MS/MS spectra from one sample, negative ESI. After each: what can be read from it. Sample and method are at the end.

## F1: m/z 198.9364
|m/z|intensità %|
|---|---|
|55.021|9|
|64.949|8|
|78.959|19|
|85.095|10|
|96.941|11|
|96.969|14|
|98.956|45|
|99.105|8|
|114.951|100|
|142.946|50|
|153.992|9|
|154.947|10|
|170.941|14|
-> Reads as inorganic or metal-containing ion. It comes off at 173 s. Energy setting: 35.

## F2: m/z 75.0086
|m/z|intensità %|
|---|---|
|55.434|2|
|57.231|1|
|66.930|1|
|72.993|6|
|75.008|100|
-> Ion formula C2H3O3-; adduct and structure open. This scan alone may not settle the call. It comes off at 174 s. Energy setting: 35.

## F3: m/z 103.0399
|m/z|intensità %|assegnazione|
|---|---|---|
|57.034|100|C3H5O- loss of CH2O2|
|59.014|37|C2H3O2- loss of C2H4O|
|70.756|15||
|101.262|17||
|103.040|76|C4H7O3- precursor|
-> Ion formula C4H7O3-; adduct and structure open. It comes off at 174 s. Energy setting: 35.

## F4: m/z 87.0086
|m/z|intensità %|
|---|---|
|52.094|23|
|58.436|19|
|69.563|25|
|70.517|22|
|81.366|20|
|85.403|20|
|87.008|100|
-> Ion formula C3H3O3-; adduct and structure open. Possibly formed in the source. Much of the strong signal is not assigned to this ion. It comes off at 178 s. Energy setting: 35.

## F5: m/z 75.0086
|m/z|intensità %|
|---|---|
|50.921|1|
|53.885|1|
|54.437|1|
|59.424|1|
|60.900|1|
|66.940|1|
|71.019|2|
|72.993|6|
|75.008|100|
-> Best ion formula, uncertain: C2H3O3-. Possibly formed in the source. It comes off at 179 s. Energy setting: 35.

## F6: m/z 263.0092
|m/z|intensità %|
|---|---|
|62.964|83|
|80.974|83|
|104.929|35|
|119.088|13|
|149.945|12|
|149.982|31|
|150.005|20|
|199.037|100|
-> Ranked ion formulas (unconfirmed): C5H13O8P2-, score 0.78. If right, neutral C5H14O8P2, [M-H]-. It comes off at 180 s. Energy setting: 35.

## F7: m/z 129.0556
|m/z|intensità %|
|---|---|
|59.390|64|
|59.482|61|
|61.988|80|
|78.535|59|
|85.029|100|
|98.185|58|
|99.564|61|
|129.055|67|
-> Best ion formula, uncertain: C6H9O3-. This scan alone may not settle the call. Much of the strong signal is not assigned to this ion. It comes off at 181 s. Energy setting: 35.

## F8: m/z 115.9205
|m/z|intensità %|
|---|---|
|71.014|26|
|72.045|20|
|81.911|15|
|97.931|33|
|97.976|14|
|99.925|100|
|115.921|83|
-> Reads as inorganic or metal-containing ion. It comes off at 181 s. Energy setting: 35.

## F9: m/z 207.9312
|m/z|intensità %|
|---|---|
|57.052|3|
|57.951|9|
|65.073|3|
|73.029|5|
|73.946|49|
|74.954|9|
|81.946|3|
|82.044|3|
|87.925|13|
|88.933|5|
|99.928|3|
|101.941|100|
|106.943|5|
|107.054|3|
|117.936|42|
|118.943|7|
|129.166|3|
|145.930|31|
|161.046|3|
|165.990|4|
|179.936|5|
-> Reads as inorganic or metal-containing ion. It comes off at 183 s. Energy setting: 35.

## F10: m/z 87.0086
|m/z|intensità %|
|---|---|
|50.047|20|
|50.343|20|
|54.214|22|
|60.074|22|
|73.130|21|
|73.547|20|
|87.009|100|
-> Best ion formula, uncertain: C3H3O3-. Another ion of the same compound would help confirm this. Much of the strong signal is not assigned to this ion. It comes off at 183 s. Energy setting: 35.

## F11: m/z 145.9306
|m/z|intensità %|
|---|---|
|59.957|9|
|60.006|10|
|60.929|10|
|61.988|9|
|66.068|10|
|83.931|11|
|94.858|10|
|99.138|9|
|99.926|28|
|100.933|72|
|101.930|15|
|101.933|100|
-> Reads as inorganic or metal-containing ion. It comes off at 183 s. Energy setting: 35.

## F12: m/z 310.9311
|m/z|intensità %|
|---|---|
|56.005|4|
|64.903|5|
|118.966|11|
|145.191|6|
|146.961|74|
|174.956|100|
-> Reads as inorganic or metal-containing ion. It comes off at 184 s. Energy setting: 35.

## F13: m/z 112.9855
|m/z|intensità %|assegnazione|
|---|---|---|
|53.839|4||
|63.520|4||
|67.384|5||
|68.995|100|CF3- loss of CO2|
|69.034|11||
|74.305|4||
|84.990|5|CF3O- loss of CO|
-> Likely Trifluoroacetic acid, O=C(O)C(F)(F)F (C2HF3O2, [M-H]-). Likely class: Carboxylic acids and derivatives. It comes off at 184 s. Energy setting: 35.
Structure candidates for C2HF3O2 [M-H]-, most likely first: Trifluoroacetic acid, O=C(O)C(F)(F)F 81%; not listed 19%

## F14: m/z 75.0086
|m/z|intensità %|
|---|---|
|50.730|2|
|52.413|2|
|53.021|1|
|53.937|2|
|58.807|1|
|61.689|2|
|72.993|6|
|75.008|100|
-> Best ion formula, uncertain: C2H3O3-. It comes off at 184 s. Energy setting: 35.

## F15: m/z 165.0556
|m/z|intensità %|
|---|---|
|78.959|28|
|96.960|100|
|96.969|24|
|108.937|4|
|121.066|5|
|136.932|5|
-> Ion formula C9H9O3-; adduct and structure open. Much of the strong signal is not assigned to this ion. The spectrum may be mixed. It comes off at 185 s. Energy setting: 35.

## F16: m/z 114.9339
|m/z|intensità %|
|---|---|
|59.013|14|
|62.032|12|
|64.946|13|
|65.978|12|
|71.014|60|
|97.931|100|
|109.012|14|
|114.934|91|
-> Not annotated. The spectrum may be mixed. It comes off at 185 s. Energy setting: 35.

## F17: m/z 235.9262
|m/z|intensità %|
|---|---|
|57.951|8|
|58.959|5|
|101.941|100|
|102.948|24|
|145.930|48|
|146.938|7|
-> Reads as inorganic or metal-containing ion. It comes off at 186 s. Energy setting: 35.

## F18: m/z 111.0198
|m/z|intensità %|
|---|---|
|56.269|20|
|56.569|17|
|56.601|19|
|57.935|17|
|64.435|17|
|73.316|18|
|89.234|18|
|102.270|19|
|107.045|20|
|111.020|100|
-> Best ion formula, uncertain: C4H3N2O2-. This scan alone may not settle the call. Much of the strong signal is not assigned to this ion. It comes off at 189 s. Energy setting: 35.

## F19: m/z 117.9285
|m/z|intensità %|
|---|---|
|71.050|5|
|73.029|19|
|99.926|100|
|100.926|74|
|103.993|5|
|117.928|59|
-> Reads as inorganic or metal-containing ion. It comes off at 189 s. Energy setting: 35.

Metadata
Sample origin: Homo sapiens
Acquired on: Thermo Fusion Tribrid Orbitrap
Sample: treatment: before FMT-AID; clinical group: ulcerative colitis; material: colon biopsy; sample source: Biopsy; factor: Pre-FMT
Project: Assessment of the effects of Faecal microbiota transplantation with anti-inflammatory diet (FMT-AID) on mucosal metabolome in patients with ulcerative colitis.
